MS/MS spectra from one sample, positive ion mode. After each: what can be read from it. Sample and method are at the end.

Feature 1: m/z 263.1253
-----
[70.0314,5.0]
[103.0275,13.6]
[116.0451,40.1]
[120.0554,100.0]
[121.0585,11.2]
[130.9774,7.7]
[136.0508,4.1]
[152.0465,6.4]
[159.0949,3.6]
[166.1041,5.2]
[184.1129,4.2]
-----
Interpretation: Small ions: 120.0554 C6H6N3+. Candidate ion formulas, none certain: C11H15N6O2+ (score 0.09, explains 55%). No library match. Retention time: 2.4 min.

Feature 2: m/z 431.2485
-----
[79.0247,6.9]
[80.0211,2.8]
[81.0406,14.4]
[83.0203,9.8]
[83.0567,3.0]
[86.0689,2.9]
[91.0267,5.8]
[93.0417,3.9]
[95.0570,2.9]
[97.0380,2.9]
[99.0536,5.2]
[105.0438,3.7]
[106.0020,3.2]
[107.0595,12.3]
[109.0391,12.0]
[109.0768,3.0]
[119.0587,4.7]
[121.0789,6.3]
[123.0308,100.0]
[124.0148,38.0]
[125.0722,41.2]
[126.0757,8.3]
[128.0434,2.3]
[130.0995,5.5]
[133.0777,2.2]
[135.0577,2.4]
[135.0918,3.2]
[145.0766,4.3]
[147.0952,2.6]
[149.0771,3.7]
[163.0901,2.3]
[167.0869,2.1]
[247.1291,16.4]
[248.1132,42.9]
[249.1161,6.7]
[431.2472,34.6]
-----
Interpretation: Small ions: 109.0391 C5H5N2O+, 107.0595 C6H7N2+. No confident formula. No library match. Retention time: 3.3 min.

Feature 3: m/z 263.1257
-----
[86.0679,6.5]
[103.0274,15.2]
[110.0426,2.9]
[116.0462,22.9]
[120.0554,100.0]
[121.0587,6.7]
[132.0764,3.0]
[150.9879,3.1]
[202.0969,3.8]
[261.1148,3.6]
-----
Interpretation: Small ions: 120.0554 C6H6N3+. Candidate ion formulas, none certain: C11H15N6O2+ (score 0.16, explains 64%). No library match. Retention time: 2.4 min.

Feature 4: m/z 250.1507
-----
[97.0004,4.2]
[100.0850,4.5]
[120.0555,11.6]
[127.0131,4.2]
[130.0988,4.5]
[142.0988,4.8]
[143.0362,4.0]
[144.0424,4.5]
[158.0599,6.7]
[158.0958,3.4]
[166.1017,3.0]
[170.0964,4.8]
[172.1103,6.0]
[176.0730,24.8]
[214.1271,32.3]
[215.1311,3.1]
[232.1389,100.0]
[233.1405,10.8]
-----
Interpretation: Neutral losses: H2O to 232.1389. No confident formula. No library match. Retention time: 0.6 min.

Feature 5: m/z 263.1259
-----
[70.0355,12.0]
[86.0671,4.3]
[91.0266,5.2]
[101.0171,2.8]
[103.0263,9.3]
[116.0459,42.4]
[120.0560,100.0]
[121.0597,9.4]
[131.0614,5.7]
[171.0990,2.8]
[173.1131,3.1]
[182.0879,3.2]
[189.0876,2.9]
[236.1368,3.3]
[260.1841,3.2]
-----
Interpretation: No confident formula. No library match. Retention time: 2.5 min.

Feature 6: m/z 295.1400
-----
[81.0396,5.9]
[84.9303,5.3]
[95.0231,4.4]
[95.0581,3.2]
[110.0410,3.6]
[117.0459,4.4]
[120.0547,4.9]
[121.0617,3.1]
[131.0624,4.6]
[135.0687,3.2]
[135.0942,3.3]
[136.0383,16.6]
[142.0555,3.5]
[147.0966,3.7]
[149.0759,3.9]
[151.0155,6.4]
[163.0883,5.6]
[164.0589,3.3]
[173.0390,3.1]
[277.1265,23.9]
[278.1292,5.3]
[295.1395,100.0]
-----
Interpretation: Small ions: 120.0547 C6H6N3+, 95.0231 C4H3N2O+. No confident formula. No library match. Retention time: 3.3 min.

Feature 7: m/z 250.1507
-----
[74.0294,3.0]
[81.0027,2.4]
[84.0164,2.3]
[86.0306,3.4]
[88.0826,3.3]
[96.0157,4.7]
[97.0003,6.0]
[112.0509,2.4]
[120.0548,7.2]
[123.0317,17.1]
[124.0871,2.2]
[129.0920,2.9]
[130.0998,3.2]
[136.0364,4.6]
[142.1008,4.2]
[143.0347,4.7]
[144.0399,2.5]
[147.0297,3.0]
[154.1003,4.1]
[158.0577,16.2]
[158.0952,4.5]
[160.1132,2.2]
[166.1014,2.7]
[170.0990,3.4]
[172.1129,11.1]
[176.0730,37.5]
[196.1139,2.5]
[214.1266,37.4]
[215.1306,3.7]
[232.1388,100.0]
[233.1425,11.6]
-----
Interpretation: Neutral losses: H2O to 232.1388. No confident formula. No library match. Retention time: 0.6 min.

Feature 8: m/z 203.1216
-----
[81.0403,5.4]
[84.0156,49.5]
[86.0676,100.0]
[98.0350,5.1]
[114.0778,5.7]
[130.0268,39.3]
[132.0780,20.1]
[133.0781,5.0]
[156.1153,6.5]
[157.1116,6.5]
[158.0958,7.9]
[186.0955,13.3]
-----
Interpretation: Neutral losses: NH3 to 186.0955. No confident formula. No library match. Retention time: 0.7 min.

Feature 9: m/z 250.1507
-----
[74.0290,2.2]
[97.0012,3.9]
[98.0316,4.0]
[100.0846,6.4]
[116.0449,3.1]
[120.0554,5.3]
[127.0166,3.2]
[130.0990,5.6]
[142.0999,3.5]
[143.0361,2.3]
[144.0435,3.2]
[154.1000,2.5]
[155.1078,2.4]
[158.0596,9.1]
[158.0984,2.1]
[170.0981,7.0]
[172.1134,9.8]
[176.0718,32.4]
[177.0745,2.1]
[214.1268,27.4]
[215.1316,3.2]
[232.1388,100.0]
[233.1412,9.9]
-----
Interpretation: Neutral losses: H2O to 232.1388. No confident formula. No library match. Retention time: 0.5 min.

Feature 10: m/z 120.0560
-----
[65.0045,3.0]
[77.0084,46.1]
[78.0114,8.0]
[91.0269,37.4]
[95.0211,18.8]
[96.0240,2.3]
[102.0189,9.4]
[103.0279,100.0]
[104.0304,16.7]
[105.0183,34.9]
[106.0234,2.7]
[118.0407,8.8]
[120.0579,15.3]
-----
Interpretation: No confident formula. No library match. Retention time: 0.6 min.

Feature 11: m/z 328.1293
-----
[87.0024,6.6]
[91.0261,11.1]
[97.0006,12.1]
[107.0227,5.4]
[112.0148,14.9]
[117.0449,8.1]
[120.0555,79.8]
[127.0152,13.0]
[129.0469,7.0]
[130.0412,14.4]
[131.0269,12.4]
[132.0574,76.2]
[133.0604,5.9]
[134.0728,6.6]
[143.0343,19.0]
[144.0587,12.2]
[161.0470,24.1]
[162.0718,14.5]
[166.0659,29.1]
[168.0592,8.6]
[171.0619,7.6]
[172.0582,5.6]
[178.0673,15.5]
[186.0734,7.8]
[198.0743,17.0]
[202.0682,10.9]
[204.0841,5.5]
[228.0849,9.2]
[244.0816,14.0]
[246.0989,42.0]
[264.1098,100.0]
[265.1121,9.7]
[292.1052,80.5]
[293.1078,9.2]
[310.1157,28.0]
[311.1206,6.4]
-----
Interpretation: Small ions: 166.0659 C12H8N+, 120.0555 C6H6N3+, 117.0449 C7H5N2+. No confident formula. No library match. Retention time: 0.6 min.

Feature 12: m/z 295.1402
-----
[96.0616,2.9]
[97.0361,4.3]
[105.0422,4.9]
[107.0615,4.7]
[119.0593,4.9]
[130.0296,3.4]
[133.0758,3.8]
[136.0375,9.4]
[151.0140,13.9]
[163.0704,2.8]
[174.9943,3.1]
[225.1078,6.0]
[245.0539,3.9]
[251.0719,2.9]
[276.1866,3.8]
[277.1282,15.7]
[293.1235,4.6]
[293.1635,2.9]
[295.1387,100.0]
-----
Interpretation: Neutral losses: H2O to 277.1282. Small ions: 133.0758 C8H9N2+. Candidate ion formulas, none certain: C13H19N4O4+ (score 0.34, explains 47%). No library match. Retention time: 3.3 min.

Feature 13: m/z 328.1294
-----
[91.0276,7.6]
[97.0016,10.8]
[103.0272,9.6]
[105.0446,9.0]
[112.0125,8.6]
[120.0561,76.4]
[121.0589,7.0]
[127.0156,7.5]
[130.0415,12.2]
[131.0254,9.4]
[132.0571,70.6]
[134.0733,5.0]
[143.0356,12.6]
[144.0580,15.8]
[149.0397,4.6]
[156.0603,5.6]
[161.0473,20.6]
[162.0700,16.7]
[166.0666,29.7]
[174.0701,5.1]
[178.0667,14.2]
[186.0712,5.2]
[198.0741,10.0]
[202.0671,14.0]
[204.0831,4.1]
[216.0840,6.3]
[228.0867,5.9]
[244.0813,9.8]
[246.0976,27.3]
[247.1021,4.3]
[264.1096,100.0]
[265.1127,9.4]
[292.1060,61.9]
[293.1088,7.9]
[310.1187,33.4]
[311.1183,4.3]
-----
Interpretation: Neutral losses: H2O to 310.1187. Small ions: 105.0446 C6H5N2+. No confident formula. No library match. Retention time: 0.6 min.

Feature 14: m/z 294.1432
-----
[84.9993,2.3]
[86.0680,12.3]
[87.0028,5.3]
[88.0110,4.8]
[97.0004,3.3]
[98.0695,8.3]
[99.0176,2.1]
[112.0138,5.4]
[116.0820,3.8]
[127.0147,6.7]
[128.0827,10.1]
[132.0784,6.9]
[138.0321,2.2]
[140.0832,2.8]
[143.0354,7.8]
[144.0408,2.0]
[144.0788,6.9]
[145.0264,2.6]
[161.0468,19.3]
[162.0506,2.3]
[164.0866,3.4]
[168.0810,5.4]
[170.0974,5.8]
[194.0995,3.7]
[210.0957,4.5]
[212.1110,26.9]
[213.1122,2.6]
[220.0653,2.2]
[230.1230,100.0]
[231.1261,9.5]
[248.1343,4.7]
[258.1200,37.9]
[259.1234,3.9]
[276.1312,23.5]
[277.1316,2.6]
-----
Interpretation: Neutral losses: H2O to 276.1312. Candidate ion formulas, none certain: C12H21N3NaO4+ (score 0.13, explains 60%). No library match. Retention time: 0.4 min.

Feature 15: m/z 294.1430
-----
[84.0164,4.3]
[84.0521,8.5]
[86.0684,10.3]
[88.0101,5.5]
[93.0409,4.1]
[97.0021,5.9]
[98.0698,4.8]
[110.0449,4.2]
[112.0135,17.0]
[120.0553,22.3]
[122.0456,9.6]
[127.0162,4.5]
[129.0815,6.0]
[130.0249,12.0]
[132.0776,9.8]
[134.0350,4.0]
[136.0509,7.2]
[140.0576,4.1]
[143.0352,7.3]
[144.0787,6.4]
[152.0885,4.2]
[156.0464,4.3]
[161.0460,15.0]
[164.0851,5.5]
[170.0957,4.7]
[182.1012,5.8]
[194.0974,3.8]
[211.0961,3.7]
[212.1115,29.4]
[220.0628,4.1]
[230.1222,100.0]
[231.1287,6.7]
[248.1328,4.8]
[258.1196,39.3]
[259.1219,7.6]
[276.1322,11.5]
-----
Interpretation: Neutral losses: H2O to 276.1322. Small ions: 120.0553 C6H6N3+. No confident formula. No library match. Retention time: 0.5 min.

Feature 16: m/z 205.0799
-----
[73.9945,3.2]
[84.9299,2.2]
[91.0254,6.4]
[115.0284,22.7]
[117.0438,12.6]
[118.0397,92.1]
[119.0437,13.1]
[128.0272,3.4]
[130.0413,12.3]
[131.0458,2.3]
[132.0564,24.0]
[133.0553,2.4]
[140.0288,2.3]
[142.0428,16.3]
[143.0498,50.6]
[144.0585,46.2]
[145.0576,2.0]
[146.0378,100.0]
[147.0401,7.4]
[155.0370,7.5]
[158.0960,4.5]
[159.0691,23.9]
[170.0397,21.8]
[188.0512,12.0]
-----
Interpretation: Small ions: 117.0438 C7H5N2+. No confident formula. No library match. Retention time: 1.0 min.

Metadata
Sample origin: Clavulina coralloides
MS platform: impact HD
Sample metadata: extract: methanol; setting: wild collected, mushroom festival, rural; material: mushroom fruiting body tissue
Study: Mount Pisgah Mushrooms 2019 Samples
MassIVE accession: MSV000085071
